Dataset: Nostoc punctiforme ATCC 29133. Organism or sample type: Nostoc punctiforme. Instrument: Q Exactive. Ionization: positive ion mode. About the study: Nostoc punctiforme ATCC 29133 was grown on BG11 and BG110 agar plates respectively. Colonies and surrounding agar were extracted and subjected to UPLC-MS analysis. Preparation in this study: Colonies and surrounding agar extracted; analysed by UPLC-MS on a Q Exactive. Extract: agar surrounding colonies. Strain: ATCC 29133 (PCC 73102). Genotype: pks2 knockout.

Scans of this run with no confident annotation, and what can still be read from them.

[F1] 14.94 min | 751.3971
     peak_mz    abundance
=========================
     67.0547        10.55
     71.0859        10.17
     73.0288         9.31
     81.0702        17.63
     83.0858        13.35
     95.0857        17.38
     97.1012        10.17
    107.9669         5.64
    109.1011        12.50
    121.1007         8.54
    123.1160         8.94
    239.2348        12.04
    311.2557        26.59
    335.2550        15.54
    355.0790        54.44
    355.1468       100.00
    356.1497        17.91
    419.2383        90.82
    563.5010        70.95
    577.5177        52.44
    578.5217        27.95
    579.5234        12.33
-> Low-mass fragments fit 123.1160 C9H15+, 121.1007 C9H13+, 109.1011 C8H13+, 97.1012 C7H13+, 95.0857 C7H11+, 83.0858 C6H11+, 81.0702 C6H9+, 73.0288 C3H5O2+, 71.0859 C5H11+, 67.0547 C5H7+.

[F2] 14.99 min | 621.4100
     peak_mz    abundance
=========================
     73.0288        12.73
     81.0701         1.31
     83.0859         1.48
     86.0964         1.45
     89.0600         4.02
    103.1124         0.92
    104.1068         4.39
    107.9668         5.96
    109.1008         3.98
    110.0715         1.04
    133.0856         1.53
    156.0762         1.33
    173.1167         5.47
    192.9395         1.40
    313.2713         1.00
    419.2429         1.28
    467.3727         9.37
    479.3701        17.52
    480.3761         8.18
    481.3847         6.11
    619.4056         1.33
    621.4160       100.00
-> Low-mass fragments fit 156.0762 C6H10N3O2+, 109.1008 C8H13+, 104.1068 C5H14NO+, 103.1124 C6H15O+, 89.0600 C4H9O2+, 86.0964 C5H12N+, 83.0859 C6H11+, 81.0701 C6H9+, 73.0288 C3H5O2+. Often a marker: 104.1068 (choline), 89.0600 (polyethylene glycol unit); isomers are possible.

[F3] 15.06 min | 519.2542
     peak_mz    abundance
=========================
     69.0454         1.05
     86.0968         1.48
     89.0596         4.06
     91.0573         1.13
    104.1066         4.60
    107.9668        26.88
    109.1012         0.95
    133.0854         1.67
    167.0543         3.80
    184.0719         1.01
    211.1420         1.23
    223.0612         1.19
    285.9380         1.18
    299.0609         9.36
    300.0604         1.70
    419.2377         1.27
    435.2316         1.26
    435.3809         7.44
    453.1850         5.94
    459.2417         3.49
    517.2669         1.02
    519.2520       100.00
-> Low-mass fragments fit 104.1066 C5H14NO+, 89.0596 C4H9O2+, 86.0968 C5H12N+. Often a marker: 104.1066 (choline), 89.0596 (polyethylene glycol unit); isomers are possible.

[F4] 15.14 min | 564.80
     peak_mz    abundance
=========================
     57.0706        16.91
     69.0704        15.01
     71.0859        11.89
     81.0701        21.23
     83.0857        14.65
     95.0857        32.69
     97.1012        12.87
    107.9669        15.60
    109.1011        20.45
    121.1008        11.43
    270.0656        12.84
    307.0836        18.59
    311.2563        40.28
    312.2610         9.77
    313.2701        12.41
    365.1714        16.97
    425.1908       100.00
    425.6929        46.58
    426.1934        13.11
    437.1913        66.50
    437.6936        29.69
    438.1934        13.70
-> Low-mass fragments fit 121.1008 C9H13+, 109.1011 C8H13+, 97.1012 C7H13+, 95.0857 C7H11+, 83.0857 C6H11+, 81.0701 C6H9+, 71.0859 C5H11+, 69.0704 C5H9+, 57.0706 C4H9+.

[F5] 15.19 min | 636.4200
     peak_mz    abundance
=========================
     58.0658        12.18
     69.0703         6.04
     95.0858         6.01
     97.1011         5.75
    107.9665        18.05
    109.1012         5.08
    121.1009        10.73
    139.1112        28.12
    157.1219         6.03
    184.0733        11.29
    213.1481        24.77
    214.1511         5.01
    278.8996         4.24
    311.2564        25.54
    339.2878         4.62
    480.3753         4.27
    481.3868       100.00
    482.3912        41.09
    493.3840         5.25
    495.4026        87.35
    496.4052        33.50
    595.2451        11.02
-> Low-mass fragments fit 121.1009 C9H13+, 109.1012 C8H13+, 97.1011 C7H13+, 95.0858 C7H11+, 69.0703 C5H9+, 58.0658 C3H8N+.

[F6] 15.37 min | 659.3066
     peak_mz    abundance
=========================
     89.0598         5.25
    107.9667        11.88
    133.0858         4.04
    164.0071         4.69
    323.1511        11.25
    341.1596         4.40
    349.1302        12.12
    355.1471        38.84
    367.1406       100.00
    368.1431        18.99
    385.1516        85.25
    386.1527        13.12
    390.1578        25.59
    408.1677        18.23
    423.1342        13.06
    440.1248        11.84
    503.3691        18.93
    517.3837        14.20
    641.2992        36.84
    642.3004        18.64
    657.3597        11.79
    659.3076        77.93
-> Low-mass fragments fit 89.0598 C4H9O2+.

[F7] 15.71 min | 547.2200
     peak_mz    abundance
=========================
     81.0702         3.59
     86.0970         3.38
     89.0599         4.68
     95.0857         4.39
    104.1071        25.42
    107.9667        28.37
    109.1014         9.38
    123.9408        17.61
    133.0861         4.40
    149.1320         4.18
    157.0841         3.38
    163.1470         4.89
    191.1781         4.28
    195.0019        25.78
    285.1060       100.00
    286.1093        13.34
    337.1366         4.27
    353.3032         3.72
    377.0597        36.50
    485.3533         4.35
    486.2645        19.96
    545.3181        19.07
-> Low-mass fragments fit 109.1014 C8H13+, 104.1071 C5H14NO+. Often a marker: 104.1071 (choline); isomers are possible.

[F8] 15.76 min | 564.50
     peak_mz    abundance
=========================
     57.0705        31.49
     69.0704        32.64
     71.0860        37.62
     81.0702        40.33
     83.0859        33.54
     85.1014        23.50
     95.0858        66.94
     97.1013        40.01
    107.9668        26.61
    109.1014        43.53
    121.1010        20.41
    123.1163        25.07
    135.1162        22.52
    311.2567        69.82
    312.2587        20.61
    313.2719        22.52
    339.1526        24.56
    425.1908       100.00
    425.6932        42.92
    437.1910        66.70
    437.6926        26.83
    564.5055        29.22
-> Low-mass fragments fit 135.1162 C10H15+, 123.1163 C9H15+, 121.1010 C9H13+, 109.1014 C8H13+, 97.1013 C7H13+, 95.0858 C7H11+, 85.1014 C6H13+, 83.0859 C6H11+, 81.0702 C6H9+, 71.0860 C5H11+, 69.0704 C5H9+, 57.0705 C4H9+.

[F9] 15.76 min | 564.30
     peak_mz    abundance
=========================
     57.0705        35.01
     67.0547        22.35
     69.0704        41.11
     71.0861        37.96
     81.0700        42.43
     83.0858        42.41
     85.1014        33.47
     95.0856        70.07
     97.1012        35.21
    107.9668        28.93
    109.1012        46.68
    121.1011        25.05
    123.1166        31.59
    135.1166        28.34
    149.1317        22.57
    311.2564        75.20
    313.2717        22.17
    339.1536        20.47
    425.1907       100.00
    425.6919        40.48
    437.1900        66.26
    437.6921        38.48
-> Low-mass fragments fit 149.1317 C11H17+, 135.1166 C10H15+, 123.1166 C9H15+, 121.1011 C9H13+, 109.1012 C8H13+, 97.1012 C7H13+, 95.0856 C7H11+, 85.1014 C6H13+, 83.0858 C6H11+, 81.0700 C6H9+, 71.0861 C5H11+, 69.0704 C5H9+, 67.0547 C5H7+, 57.0705 C4H9+.

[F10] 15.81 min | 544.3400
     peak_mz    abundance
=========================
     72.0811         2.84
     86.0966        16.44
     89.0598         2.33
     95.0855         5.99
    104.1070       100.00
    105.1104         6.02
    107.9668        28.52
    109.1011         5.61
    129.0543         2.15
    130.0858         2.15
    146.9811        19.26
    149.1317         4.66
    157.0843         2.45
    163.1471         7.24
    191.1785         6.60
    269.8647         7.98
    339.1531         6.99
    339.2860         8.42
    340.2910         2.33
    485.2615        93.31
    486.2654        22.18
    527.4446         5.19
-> Low-mass fragments fit 109.1011 C8H13+, 104.1070 C5H14NO+, 95.0855 C7H11+, 86.0966 C5H12N+. Often a marker: 104.1070 (choline), 86.0966 (leucine or isoleucine immonium); isomers are possible.

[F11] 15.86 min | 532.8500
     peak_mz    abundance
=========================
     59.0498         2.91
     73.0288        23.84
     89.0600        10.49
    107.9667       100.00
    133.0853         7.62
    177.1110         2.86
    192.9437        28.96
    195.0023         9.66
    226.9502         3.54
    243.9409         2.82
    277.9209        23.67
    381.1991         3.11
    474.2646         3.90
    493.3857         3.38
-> Likely inorganic or metal-containing ion.

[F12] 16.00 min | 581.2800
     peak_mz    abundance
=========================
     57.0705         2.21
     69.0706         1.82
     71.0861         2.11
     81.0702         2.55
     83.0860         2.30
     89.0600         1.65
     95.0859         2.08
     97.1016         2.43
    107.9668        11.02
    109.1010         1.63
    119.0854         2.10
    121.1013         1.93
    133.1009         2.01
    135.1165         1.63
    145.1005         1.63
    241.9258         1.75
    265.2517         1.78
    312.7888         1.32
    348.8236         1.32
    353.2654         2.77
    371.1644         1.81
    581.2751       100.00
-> Low-mass fragments fit 145.1005 C11H13+, 135.1165 C10H15+, 133.1009 C10H13+, 121.1013 C9H13+, 119.0854 C9H11+, 109.1010 C8H13+, 97.1016 C7H13+, 95.0859 C7H11+, 89.0600 C4H9O2+, 83.0860 C6H11+, 81.0702 C6H9+, 71.0861 C5H11+, 69.0706 C5H9+, 57.0705 C4H9+.

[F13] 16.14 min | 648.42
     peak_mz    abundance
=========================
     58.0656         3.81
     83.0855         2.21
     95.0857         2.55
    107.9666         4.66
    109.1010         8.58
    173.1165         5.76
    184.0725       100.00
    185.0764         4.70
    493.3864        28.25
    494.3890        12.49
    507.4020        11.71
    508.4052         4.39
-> Low-mass fragments fit 109.1010 C8H13+.

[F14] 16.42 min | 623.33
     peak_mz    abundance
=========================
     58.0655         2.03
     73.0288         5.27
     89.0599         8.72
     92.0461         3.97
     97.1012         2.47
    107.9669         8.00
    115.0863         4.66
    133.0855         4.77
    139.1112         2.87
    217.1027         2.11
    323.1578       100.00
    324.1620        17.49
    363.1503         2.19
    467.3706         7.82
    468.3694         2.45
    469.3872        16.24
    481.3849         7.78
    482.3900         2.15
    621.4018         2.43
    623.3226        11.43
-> Low-mass fragments fit 89.0599 C4H9O2+, 73.0288 C3H5O2+.

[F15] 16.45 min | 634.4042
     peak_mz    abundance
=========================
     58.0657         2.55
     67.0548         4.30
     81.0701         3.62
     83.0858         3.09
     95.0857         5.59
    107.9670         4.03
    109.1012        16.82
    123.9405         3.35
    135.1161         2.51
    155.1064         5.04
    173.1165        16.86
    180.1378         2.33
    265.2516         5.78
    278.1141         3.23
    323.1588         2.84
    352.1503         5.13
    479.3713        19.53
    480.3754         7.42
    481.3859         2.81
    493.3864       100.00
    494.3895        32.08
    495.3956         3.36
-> Low-mass fragments fit 155.1064 C9H15O2+, 109.1012 C8H13+, 95.0857 C7H11+.

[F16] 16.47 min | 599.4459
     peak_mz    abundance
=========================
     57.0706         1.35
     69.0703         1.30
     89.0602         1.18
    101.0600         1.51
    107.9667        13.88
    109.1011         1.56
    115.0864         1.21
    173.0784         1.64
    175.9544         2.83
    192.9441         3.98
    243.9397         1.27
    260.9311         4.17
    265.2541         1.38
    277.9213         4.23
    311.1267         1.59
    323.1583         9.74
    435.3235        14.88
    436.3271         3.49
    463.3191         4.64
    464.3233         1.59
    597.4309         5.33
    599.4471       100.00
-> Low-mass fragments fit 115.0864 C5H11N2O+, 109.1011 C8H13+, 101.0600 C5H9O2+, 89.0602 C4H9O2+, 69.0703 C5H9+, 57.0706 C4H9+.

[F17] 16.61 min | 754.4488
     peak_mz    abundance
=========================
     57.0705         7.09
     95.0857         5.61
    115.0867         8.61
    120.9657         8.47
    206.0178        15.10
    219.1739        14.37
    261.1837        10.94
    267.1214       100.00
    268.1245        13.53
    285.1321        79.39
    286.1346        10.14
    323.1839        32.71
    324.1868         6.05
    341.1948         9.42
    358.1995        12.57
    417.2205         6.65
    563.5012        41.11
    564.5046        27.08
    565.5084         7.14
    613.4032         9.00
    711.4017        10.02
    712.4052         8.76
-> Low-mass fragments fit 115.0867 C5H11N2O+, 95.0857 C7H11+, 57.0705 C4H9+.

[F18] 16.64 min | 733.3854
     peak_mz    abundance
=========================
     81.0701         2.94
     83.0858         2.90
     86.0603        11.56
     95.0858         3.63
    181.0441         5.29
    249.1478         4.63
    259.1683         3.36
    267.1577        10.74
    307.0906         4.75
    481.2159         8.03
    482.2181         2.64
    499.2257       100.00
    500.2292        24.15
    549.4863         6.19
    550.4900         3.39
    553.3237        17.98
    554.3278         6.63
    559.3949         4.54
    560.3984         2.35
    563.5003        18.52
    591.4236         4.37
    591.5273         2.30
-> Low-mass fragments fit 86.0603 C4H8NO+.

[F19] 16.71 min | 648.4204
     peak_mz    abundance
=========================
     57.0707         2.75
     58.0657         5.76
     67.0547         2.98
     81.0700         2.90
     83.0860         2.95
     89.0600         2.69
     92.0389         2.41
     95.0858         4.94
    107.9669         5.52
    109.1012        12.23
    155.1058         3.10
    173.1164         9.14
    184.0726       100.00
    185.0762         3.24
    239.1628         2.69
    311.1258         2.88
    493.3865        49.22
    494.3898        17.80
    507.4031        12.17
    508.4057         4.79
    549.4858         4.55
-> Low-mass fragments fit 109.1012 C8H13+, 58.0657 C3H8N+.

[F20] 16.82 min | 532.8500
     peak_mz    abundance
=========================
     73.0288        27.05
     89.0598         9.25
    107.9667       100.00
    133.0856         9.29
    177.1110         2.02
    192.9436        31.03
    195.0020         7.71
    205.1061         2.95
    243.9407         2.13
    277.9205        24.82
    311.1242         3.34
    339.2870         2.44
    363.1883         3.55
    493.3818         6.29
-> Likely inorganic or metal-containing ion.

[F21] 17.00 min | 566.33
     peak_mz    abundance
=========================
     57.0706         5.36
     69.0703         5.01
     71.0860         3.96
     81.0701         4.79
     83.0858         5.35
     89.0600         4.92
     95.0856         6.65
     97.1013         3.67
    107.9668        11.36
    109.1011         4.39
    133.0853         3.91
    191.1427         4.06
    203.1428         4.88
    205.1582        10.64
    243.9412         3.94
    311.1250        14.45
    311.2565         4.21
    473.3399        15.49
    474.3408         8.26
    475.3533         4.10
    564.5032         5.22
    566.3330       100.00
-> Low-mass fragments fit 109.1011 C8H13+, 97.1013 C7H13+, 95.0856 C7H11+, 89.0600 C4H9O2+, 83.0858 C6H11+, 81.0701 C6H9+, 71.0860 C5H11+, 69.0703 C5H9+, 57.0706 C4H9+. Often a marker: 89.0600 (polyethylene glycol unit); isomers are possible.

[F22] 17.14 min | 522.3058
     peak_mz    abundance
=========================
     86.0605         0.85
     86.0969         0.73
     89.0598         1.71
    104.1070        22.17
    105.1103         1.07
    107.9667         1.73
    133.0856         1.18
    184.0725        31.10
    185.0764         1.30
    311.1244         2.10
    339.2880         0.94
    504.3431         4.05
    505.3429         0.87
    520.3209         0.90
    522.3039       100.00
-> Low-mass fragments fit 104.1070 C5H14NO+, 89.0598 C4H9O2+. Often a marker: 104.1070 (choline); isomers are possible.
